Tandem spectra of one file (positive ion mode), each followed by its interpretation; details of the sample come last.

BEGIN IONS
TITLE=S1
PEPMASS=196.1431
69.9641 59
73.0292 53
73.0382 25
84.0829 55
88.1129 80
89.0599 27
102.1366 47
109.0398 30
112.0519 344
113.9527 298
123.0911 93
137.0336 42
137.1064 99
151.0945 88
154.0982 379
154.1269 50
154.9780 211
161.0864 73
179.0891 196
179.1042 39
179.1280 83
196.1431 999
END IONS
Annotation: By mass alone: 123.0911 C7H11N2+, 109.0398 C5H5N2O+, 88.1129 C5H14N+. Formula: undetermined. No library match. Observed at 18.0 min.

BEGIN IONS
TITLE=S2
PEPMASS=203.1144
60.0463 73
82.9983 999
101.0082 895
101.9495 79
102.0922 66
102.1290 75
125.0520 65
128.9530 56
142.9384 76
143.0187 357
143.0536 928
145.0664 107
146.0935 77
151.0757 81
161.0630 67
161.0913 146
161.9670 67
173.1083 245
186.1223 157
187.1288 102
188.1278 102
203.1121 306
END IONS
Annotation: By mass alone: 161.0913 C6H13N2O3+, 102.0922 C5H12NO+. Formula: undetermined. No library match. Observed at 18.0 min.

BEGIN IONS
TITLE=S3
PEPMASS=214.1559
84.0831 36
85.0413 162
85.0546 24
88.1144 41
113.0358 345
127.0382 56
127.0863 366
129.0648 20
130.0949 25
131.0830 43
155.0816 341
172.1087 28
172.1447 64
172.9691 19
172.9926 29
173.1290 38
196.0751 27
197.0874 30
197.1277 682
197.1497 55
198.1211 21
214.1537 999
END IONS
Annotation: Likely formula C10H19N3O2 ([M+H]+, ion C10H20N3O2+). A better scan would help confirm this. Confidence 0.76. Observed at 18.0 min.
Annotated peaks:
127.0863 = C6H11N2O+ loss of C4H9NO
155.0816 = C7H11N2O2+ loss of C3H9N
172.1087 = C7H14N3O2+ loss of C3H6
172.1447 = C8H18N3O+ loss of C2H2O
173.1290 = C8H17N2O2+ loss of C2H3N
197.1277 = C10H17N2O2+ loss of NH3
214.1537 = C10H20N3O2+ (precursor)

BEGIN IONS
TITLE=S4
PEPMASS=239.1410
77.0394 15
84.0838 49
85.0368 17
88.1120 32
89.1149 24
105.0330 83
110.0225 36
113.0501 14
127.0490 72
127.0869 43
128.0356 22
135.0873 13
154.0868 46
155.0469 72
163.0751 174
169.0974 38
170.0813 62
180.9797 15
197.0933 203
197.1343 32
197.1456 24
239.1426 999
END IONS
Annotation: Mass differences fit C3H6 to 197.0933. By mass alone: 154.0868 C8H12NO2+, 88.1120 C5H14N+, 77.0394 C6H5+. Formula: undetermined. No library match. Observed at 18.0 min.

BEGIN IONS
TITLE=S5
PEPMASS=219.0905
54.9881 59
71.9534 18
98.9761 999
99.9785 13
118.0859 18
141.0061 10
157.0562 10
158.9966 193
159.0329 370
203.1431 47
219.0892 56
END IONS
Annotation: Reads as metal adduct ion. Confidence 0.71. Observed at 18.1 min.

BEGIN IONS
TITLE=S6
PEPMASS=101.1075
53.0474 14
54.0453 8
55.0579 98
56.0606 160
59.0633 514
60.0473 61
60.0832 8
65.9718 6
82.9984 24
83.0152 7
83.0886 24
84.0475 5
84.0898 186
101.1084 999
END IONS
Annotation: Composition C5H13N2+; not identified further. May be an in-source fragment. Observed at 18.1 min.

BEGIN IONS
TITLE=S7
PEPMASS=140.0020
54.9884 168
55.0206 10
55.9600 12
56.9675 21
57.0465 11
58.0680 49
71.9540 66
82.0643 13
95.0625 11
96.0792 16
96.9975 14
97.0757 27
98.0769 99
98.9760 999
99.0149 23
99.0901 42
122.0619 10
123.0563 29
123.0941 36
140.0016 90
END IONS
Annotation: Reads as inorganic or metal-containing ion. Confidence 0.80. Observed at 18.1 min.

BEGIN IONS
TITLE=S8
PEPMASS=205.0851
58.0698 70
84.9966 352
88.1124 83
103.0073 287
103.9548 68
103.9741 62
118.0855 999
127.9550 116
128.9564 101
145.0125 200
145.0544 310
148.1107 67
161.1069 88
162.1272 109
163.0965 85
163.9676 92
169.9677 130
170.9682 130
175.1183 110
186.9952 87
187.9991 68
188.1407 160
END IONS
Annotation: Probably not a sample metabolite as such: calcium adduct ion, CaC6H17N2O3+. A better scan would help confirm this. Confidence 0.70. Observed at 18.1 min.

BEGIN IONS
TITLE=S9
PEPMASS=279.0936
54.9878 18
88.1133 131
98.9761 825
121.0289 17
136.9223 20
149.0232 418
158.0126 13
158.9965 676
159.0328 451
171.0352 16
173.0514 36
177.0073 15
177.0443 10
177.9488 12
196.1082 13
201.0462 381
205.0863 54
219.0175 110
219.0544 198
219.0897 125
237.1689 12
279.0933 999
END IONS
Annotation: Composition C18H16OP+; not identified further. Much of the strong signal is not assigned to this ion. Observed at 18.2 min.

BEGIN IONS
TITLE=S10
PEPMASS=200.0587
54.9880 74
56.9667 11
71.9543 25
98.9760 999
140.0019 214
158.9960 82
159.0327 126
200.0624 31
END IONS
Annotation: Probably not a sample metabolite as such: calcium adduct ion, CaC7H14NO3+. Confidence 0.58. Observed at 18.2 min.

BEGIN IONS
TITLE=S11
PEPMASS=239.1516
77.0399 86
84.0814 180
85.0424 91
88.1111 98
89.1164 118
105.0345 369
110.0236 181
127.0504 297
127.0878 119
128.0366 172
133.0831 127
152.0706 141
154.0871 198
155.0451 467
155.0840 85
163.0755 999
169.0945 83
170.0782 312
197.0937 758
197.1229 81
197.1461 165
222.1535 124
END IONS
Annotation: By mass alone: 154.0871 C8H12NO2+, 127.0504 C5H7N2O2+, 110.0236 C5H4NO2+, 84.0814 C5H10N+. Formula: undetermined. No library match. Observed at 18.2 min.

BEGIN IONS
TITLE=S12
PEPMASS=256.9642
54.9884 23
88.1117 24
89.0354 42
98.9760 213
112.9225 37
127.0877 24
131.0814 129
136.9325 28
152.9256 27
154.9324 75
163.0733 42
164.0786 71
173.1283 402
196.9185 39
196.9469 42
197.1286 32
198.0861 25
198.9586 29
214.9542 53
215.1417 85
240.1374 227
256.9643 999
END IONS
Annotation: Reads as inorganic or metal-containing ion. Confidence 0.80. Observed at 18.3 min.

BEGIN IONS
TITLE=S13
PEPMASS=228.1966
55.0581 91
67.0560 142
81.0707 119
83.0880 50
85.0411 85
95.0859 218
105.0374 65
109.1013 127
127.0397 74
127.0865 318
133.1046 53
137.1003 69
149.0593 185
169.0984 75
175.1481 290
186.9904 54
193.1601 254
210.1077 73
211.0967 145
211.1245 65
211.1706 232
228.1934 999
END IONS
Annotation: Mass differences fit NH3 to 211.1706, H2O + NH3 to 193.1601. By mass alone: 109.1013 C8H13+, 95.0859 C7H11+, 81.0707 C6H9+. Formula: undetermined. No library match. Observed at 18.4 min.

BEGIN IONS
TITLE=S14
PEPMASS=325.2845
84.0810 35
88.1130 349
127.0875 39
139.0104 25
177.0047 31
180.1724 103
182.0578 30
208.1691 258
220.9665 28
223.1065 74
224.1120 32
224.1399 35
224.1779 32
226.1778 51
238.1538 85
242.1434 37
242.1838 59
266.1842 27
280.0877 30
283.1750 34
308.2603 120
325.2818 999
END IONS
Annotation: Tentative formulas, best first: C19H37N2O2+ 0.83. Top candidate: [M+H]+ of C19H36N2O2. Under C19H37N2O2+: assigned ions: 308.2603 C19H34NO2+, 208.1691 C13H22NO+, 127.0875 C6H11N2O+, 88.1130 C5H14N+, 84.0810 C5H10N+. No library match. Observed at 18.4 min.

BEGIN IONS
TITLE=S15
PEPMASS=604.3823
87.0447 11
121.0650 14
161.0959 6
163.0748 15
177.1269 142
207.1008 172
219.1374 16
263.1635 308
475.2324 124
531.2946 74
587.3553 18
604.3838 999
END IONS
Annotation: [M+NH4]+ of C34H50O8; best candidate, uncertain: Cc1cc(CCC(=O)OCCOCCOCCOC(=O)CCc2cc(C)c(O)c(C(C)(C)C)c2)cc(C(C)(C)C)c1O. Likely class: Benzene and substituted derivatives. Confidence 0.68. Observed at 19.1 min.
Chance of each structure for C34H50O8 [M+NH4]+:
Cc1cc(CCC(=O)OCCOCCOCCOC(=O)CCc2cc(C)c(O)c(C(C)(C)C)c2)cc(C(C)(C)C)c1O: 68%
Cc1cc(O)c(C(C)(C)C)cc1CCC(=O)OCCOCCOCCOC(=O)CCc1cc(C(C)(C)C)c(O)cc1C: 5%
none of these: 27%
Annotated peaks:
121.0650 = C8H9O+
163.0748 = C10H11O2+
177.1269 = C12H17O+
207.1008 = C12H15O3+
219.1374 = C14H19O2+
263.1635 = C16H23O3+
475.2324 = C26H35O8+ loss of C8H19N
531.2946 = C30H43O8+ loss of C4H11N
587.3553 = C34H51O8+ loss of NH3
604.3838 = C34H54NO8+ (precursor)

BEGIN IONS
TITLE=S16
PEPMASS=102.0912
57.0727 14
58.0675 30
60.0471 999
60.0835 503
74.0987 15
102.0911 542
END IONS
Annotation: Tentative composition C5H12NO+. Observed at 19.3 min.

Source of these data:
Organism: Homo sapiens
Study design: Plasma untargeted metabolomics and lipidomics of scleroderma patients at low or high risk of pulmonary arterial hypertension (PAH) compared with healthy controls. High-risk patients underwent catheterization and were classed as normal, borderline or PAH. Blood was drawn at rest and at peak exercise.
This injection: treatment: peak exercise; clinical group: scleroderma with PAH; material: plasma; method: reversed-phase LC-MS, positive mode, QTOF
Study: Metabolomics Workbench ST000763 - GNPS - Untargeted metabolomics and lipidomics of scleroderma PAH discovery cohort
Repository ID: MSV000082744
